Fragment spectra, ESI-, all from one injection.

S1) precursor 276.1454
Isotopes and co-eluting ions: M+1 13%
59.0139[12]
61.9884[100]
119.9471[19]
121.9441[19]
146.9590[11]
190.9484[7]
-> Fragments with one fitting formula: 59.0139 C2H3O2-. Formula candidates: C12H22NO6- (score 0.71, explains 44%). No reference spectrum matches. It comes off at 71 s. Collision energy 77.

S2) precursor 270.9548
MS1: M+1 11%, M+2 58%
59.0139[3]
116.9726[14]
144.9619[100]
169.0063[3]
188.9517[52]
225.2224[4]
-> C9H6Cl2NaO4-; most likely C8H6Cl2O2 as [M-H+HCOONa]-. No structure assigned. Another ion of the same compound would help confirm this. Estimated probability 0.81. It comes off at 71 s. Collision energy 77.
Peak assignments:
- m/z 188.9517 C7H3Cl2O2- (loss of C2H3NaO2)
- m/z 144.9619 C6H3Cl2- (loss of C3H3NaO4)
- m/z 116.9726 C2H3ClNaO2- (loss of C7H3ClO2)

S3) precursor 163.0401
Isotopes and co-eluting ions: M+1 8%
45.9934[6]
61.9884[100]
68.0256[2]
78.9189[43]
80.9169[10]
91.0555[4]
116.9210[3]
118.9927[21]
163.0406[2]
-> The ion is C9H7O3-. Much of the strong signal is not assigned to this ion. It comes off at 71 s. Collision energy 77.

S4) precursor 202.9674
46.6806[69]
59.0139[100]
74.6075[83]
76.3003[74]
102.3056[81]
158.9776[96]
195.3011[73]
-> C8H5Cl2O2-; most likely C8H6Cl2O2 as [M-H]-. No structure assigned. Much of the strong signal is not assigned to this ion. The spectrum may be mixed. It comes off at 72 s. Collision energy 77.

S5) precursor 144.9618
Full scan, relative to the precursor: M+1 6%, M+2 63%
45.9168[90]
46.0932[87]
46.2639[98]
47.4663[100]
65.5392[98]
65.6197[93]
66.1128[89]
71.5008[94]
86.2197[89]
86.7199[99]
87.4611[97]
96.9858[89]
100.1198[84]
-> Best ion formula, uncertain: C6H3Cl2-. Possibly formed in the source. Much of the strong signal is not assigned to this ion. It comes off at 73 s. Collision energy 77.

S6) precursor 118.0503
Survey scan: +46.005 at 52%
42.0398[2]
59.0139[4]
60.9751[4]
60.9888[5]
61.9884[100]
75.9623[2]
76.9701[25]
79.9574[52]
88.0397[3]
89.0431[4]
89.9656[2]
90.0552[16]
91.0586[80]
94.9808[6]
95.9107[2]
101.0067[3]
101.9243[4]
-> Precursor loses CO to 90.0552, C4H8 to 61.9884. No formula scored well. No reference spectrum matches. It comes off at 75 s. Collision energy 77.

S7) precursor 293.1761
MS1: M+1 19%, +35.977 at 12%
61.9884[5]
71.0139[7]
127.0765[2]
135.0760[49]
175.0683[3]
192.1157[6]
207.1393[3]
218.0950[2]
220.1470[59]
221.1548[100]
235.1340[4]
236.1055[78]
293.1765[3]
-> [M-H]- of C17H26O4; a weak lead is CC(C)(C)C1=CC(O)(CCC(=O)O)C=C(C(C)(C)C)C1=O or something close to it. Estimated probability 0.50. It comes off at 77 s. Collision energy 77.
Peak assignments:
- m/z 293.1765 C17H25O4- (precursor)
- m/z 236.1055 C13H16O4-•
- m/z 221.1548 C14H21O2- (loss of C3H4O2)
- m/z 220.1470 C14H20O2-•
- m/z 71.0139 C3H3O2-
Candidates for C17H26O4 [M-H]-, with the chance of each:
- CC(C)(C)C1=CC(O)(CCC(=O)O)C=C(C(C)(C)C)C1=O (0.47)
- 2-(3,5-ditert-butyl-4-hydroxyphenoxy)propanoic acid, CC(Oc1cc(C(C)(C)C)c(O)c(C(C)(C)C)c1)C(=O)O (0.10)
- none of these (0.43)

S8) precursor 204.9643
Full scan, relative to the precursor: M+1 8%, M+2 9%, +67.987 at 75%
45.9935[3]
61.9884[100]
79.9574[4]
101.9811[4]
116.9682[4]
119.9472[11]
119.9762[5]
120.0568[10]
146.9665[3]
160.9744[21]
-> Likely inorganic or metal-containing ion. Estimated probability 0.80. It comes off at 77 s. Collision energy 77.

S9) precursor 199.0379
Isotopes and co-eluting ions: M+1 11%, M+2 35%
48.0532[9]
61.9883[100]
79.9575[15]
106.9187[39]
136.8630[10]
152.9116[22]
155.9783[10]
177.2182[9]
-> Likely inorganic or metal-containing ion. Estimated probability 0.80. It comes off at 82 s. Collision energy 77.

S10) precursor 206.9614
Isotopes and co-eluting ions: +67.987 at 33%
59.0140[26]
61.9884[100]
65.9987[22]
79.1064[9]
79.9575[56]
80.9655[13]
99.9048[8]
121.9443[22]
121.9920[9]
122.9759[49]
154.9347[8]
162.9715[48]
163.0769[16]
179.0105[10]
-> Precursor loses CO2 to 162.9715. No formula scored well. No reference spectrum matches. It comes off at 83 s. Collision energy 77.

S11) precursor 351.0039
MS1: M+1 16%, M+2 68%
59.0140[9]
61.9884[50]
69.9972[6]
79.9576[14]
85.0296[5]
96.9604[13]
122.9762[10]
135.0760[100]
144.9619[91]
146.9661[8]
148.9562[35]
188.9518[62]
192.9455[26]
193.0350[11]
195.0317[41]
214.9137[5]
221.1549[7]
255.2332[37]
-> Best ion formula, uncertain: C13H13Cl2O7-. It comes off at 83 s. Collision energy 77.

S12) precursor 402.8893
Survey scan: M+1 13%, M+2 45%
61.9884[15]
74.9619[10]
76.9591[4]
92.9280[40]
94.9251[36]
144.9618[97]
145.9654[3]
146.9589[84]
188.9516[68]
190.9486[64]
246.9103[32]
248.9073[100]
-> Likely inorganic or metal-containing ion. Estimated probability 0.80. It comes off at 86 s. Collision energy 77.

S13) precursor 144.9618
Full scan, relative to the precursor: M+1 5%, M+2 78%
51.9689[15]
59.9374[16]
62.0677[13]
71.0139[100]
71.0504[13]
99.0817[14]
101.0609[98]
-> The ion is C6H3Cl2-. Possibly formed in the source. Much of the strong signal is not assigned to this ion. It comes off at 87 s. Collision energy 77.

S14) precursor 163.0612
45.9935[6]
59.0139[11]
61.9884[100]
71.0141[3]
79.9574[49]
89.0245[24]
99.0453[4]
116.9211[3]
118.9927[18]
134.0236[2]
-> The ion is C6H11O5-. Much of the strong signal is not assigned to this ion. The spectrum may be mixed. It comes off at 87 s. Collision energy 77.

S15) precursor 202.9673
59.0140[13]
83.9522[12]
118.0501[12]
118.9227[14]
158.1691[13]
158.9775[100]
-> C8H5Cl2O2-; most likely C8H6Cl2O2 as [M-H]-. No structure assigned. Estimated probability 0.74. The spectrum may be mixed. It comes off at 87 s. Collision energy 77.
Peak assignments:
- m/z 158.9775 C7H5Cl2- (loss of CO2)
- m/z 59.0140 C2H3O2- (loss of C6H2Cl2)
Candidates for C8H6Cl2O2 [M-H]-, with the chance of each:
- 2-(3,4-dichlorophenyl)acetic acid, O=C(O)Cc1ccc(Cl)c(Cl)c1 (0.20)
- 2-chloro-6-(chloromethyl)benzoic acid, O=C(O)c1c(Cl)cccc1CCl (0.07)
- 5-chloro-2-(chloromethyl)benzoic acid, O=C(O)c1cc(Cl)ccc1CCl (0.05)
- none of these (0.68)

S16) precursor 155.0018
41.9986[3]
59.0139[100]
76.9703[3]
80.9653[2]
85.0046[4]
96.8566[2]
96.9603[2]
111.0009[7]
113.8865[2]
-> Best ion formula, uncertain: C3H7O5S-. This scan alone may not settle the call. Estimated probability 0.75. It comes off at 88 s. Collision energy 77.
Peak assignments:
- m/z 59.0139 C2H3O2- (loss of CH4O3S)

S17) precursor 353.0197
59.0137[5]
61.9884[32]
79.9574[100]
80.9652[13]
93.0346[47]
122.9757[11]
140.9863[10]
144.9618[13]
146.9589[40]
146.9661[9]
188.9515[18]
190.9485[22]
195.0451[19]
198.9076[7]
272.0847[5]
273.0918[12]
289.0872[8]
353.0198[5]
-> Fragments with one fitting formula: 93.0346 C6H5O-, 59.0137 C2H3O2-. Commonly read as 93.0346 (phenolate), though other structures fit. No formula scored well. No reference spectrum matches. The spectrum may be mixed. It comes off at 88 s. Collision energy 77.

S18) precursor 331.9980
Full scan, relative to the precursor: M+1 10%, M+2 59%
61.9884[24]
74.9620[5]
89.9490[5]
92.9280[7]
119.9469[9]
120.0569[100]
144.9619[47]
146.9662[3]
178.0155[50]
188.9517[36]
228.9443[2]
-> Likely metal adduct ion. Estimated probability 0.51. It comes off at 88 s. Collision energy 77.

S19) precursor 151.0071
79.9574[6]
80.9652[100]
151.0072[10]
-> Likely 3-oxobutane-1-sulfonic acid, CC(=O)CCS(=O)(=O)O (C4H8O4S, [M-H]-). Class: Organic sulfonic acids and derivatives. Estimated probability 0.76. It comes off at 89 s. Collision energy 77.
Peak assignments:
- m/z 151.0072 C4H7O4S- (precursor)
- m/z 80.9652 HO3S- (loss of C4H6O)
Candidates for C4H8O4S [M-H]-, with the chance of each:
- 3-oxobutane-1-sulfonic acid, CC(=O)CCS(=O)(=O)O (0.76)
- none of these (0.24)

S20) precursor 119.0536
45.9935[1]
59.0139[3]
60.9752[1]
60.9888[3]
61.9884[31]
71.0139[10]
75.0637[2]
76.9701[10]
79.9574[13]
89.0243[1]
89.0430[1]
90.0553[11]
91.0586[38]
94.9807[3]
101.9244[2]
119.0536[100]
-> Precursor loses CO to 91.0586. No formula scored well. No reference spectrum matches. It comes off at 90 s. Collision energy 77.

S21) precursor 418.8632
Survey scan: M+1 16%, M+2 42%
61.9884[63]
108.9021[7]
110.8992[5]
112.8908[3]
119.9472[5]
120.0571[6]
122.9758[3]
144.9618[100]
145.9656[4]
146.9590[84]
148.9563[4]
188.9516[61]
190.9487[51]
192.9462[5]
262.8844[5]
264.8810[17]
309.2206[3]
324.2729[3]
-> Likely inorganic or metal-containing ion. Estimated probability 0.80. It comes off at 91 s. Collision energy 77.

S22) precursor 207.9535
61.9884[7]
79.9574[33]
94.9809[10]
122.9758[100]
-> Likely inorganic or metal-containing ion. Estimated probability 0.80. It comes off at 92 s. Collision energy 77.

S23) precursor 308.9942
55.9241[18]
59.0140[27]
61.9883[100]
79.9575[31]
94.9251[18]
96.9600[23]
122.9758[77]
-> Likely inorganic or metal-containing ion. Estimated probability 0.80. It comes off at 92 s. Collision energy 77.

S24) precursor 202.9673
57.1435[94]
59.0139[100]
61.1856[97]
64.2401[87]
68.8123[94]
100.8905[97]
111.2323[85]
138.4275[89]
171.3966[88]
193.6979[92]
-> The ion is C8H5Cl2O2-. This scan alone may not settle the call. Much of the strong signal is not assigned to this ion. The spectrum may be mixed. It comes off at 93 s. Collision energy 77.

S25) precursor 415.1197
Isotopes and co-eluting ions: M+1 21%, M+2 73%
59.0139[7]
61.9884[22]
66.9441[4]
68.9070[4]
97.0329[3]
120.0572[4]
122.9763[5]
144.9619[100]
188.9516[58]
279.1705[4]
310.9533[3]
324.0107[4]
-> Formula candidates: C19H25Cl2N2O4- (score 0.53, explains 61%). If C19H25Cl2N2O4-: assigned ions: 188.9516 C7H3Cl2O2-, 144.9619 C6H3Cl2-, 59.0139 C2H3O2-. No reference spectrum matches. It comes off at 94 s. Collision energy 77.

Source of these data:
Source: Mus musculus
Instrument: Thermo orbitrap exploris 240
Sample: time: 6 h; genotype: MBC knockout; treatment: 13C-labelled BCAA (Leu, Ile, Val) tracer; material: differentiated brown adipocytes; Cell
Project: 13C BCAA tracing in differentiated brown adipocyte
